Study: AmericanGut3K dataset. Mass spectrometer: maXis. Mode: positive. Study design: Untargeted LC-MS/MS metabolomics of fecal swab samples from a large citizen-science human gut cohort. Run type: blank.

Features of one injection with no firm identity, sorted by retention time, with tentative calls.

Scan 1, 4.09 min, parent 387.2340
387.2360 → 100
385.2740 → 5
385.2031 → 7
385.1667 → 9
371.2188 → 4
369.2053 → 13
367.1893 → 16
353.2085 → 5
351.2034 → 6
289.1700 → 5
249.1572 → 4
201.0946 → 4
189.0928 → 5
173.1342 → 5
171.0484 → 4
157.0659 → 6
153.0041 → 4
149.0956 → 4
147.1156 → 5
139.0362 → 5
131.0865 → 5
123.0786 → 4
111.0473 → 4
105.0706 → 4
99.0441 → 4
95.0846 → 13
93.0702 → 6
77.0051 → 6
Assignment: Low-mass fragments fit 105.0706 C8H9+, 95.0846 C7H11+, 93.0702 C7H9+.

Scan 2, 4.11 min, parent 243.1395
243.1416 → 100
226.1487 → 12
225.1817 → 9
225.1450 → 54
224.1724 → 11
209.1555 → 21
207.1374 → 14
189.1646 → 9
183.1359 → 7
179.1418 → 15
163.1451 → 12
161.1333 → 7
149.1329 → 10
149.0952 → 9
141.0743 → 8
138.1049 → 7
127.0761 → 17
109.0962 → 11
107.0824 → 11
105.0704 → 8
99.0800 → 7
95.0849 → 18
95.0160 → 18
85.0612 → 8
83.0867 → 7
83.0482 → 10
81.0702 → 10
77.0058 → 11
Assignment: Low-mass fragments fit 149.1329 C11H17+, 105.0704 C8H9+, 95.0849 C7H11+, 81.0702 C6H9+.

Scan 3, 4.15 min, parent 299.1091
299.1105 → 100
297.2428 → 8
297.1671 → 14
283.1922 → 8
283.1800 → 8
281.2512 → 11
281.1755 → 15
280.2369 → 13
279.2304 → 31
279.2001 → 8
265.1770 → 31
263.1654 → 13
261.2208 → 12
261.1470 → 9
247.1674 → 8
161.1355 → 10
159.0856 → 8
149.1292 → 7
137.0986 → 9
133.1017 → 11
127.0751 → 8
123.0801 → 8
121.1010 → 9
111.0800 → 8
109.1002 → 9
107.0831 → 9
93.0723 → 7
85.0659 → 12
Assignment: Low-mass fragments fit 133.1017 C10H13+, 121.1010 C9H13+, 109.1002 C8H13+.
